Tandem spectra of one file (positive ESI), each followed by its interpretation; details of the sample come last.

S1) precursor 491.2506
dominant, >20%: 70.066 [C4H8N+]; 72.082 [C4H10N+]; 86.097 [C5H12N+]; 120.081 [C8H10N+]; 128.071 [C6H10NO2+]; 263.139 [C14H19N2O3+]; 277.192 [C16H25N2O2+] | intermediate, 5-20%: 81.034 [C5H5O+]; 84.045 [C4H6NO+]; 84.082 [C5H10N+]; 110.072 [C5H8N3+]; 116.071 [C5H10NO2+]; 249.159; 473.185
Assignment: Tentative composition C24H35N4O7+. The call may need more than this one scan. Eluted at 494 s.

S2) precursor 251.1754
dominant, >20%: 251.176 [C14H23N2O2+ (precursor)] | intermediate, 5-20%: 84.045 [C4H6NO+]; 86.097 [C5H12N+]; 136.076 [C8H10NO+]; 138.092 [C8H12NO+]; 205.135 [C12H17N2O+]; 207.065; 211.145 [C11H19N2O2+]; 233.045; 233.129 | minor, <5%: 165.055; 167.070; 182.083; 234.113
Assignment: Tentative composition C14H23N2O2+. Eluted at 495 s.

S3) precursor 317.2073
dominant, >20%: 70.066 [C4H8N+]; 86.097 [C5H12N+]; 158.118 [C8H16NO2+]; 204.124 [C9H18NO4+]; 271.109; 271.202 [C14H27N2O3+]; 273.124 | intermediate, 5-20%: 112.113 [C7H14N+]; 193.086; 232.097; 256.097; 274.107; 300.093; 300.126
Assignment: Tentative composition C15H29N2O5+. Eluted at 495 s.

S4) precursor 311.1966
dominant, >20%: 70.066 [C4H8N+]; 81.034 [C5H5O+]; 152.108 [C9H14NO+]; 154.087 [C8H12NO2+]; 165.103 [C9H13N2O+]; 225.124 [C11H17N2O3+]; 233.129 [C13H17N2O2+]; 251.140 [C13H19N2O3+]; 265.156 [C14H21N2O3+]; 311.201 [C16H27N2O4+ (precursor)] | intermediate, 5-20%: 86.097 [C5H12N+]; 215.119 [C13H15N2O+]; 216.066; 293.151
Assignment: Tentative composition C16H27N2O4+. The call may need more than this one scan. Eluted at 495 s.

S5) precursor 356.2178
dominant, >20%: 70.066 [C4H8N+]; 86.097 [C5H12N+]; 96.045 [C5H6NO+]; 110.060 [C6H8NO+]; 112.076 [C6H10NO+]; 140.071 [C7H10NO2+]; 154.087 [C8H12NO2+]; 198.077 [C9H12NO4+]; 201.055; 215.140 [C10H19N2O3+]; 216.124 [C10H18NO4+]; 226.072 [C10H12NO5+]; 227.120; 310.108
Assignment: C17H30N3O5+; most likely C17H29N3O5 as [M+H]+. No structure assigned. Eluted at 495 s.

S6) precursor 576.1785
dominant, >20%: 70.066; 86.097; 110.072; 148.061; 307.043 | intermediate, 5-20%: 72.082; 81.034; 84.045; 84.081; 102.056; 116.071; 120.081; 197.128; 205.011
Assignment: By mass alone: 148.061 C5H10NO4+, 120.081 C8H10N+, 116.071 C5H10NO2+, 110.072 C5H8N3+, 102.056 C4H8NO2+, 86.097 C5H12N+, 84.081 C5H10N+, 84.045 C4H6NO+, 81.034 C5H5O+, 72.082 C4H10N+, 70.066 C4H8N+. Often a marker: 110.072 (histidine immonium), 86.097 (leucine or isoleucine immonium), 70.066 (proline immonium); isomers are possible. Eluted at 495 s.

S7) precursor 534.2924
dominant, >20%: 70.066 [C4H8N+]; 86.097 [C5H12N+]; 116.071 [C5H10NO2+]; 213.124 [C10H17N2O3+] | intermediate, 5-20%: 72.082 [C4H10N+]; 81.034 [C5H5O+]; 84.045 [C4H6NO+]; 84.081 [C5H10N+]; 96.045 [C5H6NO+]; 110.072 [C5H8N3+]; 120.081 [C8H10N+]; 156.078 [C6H10N3O2+]; 177.055 [C10H9O3+]; 211.145 [C11H19N2O2+]
Assignment: Tentative composition C26H40N5O7+. Eluted at 495 s.

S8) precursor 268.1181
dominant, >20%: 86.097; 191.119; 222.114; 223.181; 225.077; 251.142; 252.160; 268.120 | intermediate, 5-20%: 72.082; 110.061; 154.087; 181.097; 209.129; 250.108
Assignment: C13H18NO5+; most likely C13H17NO5 as [M+H]+. No structure assigned. Eluted at 495 s.

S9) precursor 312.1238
dominant, >20%: 81.034 [C5H5O+]; 120.081 [C8H10N+]; 312.125 [C18H18NO4+ (precursor)] | intermediate, 5-20%: 70.066 [C4H8N+]; 72.082 [C4H10N+]; 86.097; 116.071 [C5H10NO2+]; 151.039 [C8H7O3+]; 152.107; 166.087 [C9H12NO2+]; 198.076; 252.144; 294.138; 295.109
Assignment: Tentative composition C18H18NO4+. Eluted at 495 s.

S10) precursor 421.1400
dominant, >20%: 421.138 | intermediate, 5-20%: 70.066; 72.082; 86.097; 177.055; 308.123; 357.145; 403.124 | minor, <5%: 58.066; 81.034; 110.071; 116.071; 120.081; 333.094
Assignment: By mass alone: 120.081 C8H10N+, 116.071 C5H10NO2+, 86.097 C5H12N+, 81.034 C5H5O+, 72.082 C4H10N+, 70.066 C4H8N+, 58.066 C3H8N+. Often a marker: 120.081 (phenylalanine immonium), 86.097 (leucine or isoleucine immonium), 70.066 (proline immonium); isomers are possible. Eluted at 495 s.

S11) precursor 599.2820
dominant, >20%: 70.066 [C4H8N+]; 217.134 [C13H17N2O+]; 240.099 [C10H14N3O4+]; 245.130 [C14H17N2O2+]; 263.140 [C14H19N2O3+]; 337.152 [C15H21N4O5+]; 360.192 | intermediate, 5-20%: 86.097 [C5H12N+]; 116.071 [C5H10NO2+]; 129.066 [C5H9N2O2+]; 226.120 [C10H16N3O3+]; 309.157; 310.119 | minor, <5%: 292.129
Assignment: Tentative composition C29H39N6O8+. Eluted at 495 s.

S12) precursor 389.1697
dominant, >20%: 70.066 [C4H8N+]; 86.097 [C5H12N+]; 227.119 [C14H15N2O+]; 245.129 [C14H17N2O2+]; 255.113 [C15H15N2O2+]; 343.168 [C19H23N2O4+]; 353.151 [C20H21N2O4+]; 389.172 [C20H25N2O6+ (precursor)] | intermediate, 5-20%: 72.082 [C4H10N+]; 144.102 [C7H14NO2+]; 228.103 [C14H14NO2+]; 246.112; 257.129 [C15H17N2O2+]; 371.168
Assignment: Tentative composition C20H25N2O6+. Possibly formed in the source. Eluted at 495 s.

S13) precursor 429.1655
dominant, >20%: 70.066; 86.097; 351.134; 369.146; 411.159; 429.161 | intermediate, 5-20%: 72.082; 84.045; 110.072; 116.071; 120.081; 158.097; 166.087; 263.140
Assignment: Precursor loses C2H4O2 to 369.146. By mass alone: 158.097 C11H12N+, 120.081 C8H10N+, 116.071 C5H10NO2+, 110.072 C5H8N3+, 86.097 C5H12N+, 84.045 C4H6NO+, 72.082 C4H10N+, 70.066 C4H8N+. Often a marker: 120.081 (phenylalanine immonium), 110.072 (histidine immonium), 86.097 (leucine or isoleucine immonium); isomers are possible. Eluted at 496 s.

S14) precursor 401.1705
dominant, >20%: 70.066 [C4H8N+]; 72.082 [C4H10N+]; 86.097 [C5H12N+]; 128.071 [C6H10NO2+]; 129.075; 401.173 [C21H25N2O6+ (precursor)] | intermediate, 5-20%: 120.081 [C8H10N+]; 130.087 [C6H12NO2+]; 144.102 [C7H14NO2+]; 171.114 [C8H15N2O2+]; 229.156; 230.159; 241.156; 242.159
Assignment: Tentative composition C21H25N2O6+. Eluted at 496 s.

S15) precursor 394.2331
dominant, >20%: 144.102 [C7H14NO2+]; 158.097 [C11H12N+]; 394.237 [C20H32N3O5+ (precursor)] | intermediate, 5-20%: 70.066 [C4H8N+]; 72.082 [C4H10N+]; 85.040 [C3H5N2O+]; 86.097 [C5H12N+]; 110.072 [C5H8N3+]; 120.081 [C8H10N+]; 178.087 [C10H12NO2+]; 195.113 [C10H15N2O2+]; 213.067 [C12H9N2O2+]; 235.144 [C13H19N2O2+]; 304.120
Assignment: Tentative composition C20H32N3O5+. Eluted at 496 s.

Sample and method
Source given for the study: cereal vinegar sediment (food)
MS platform: Q Exactive HF-X
Preparation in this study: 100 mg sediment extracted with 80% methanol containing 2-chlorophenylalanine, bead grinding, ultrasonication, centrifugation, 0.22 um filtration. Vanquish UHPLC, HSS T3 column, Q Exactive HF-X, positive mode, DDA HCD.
Study design: Untargeted LC-MS/MS profiling of the metabolite composition of cereal vinegar sediment, a precipitate from traditional grain vinegar. Runs are replicate extracts of the same sediment in positive mode; the hepatoprotective mouse study is not part of these runs.
Material: cereal vinegar sediment
Extract: 80% methanol
Method: positive mode, HSS T3, Q Exactive HF-X
Study: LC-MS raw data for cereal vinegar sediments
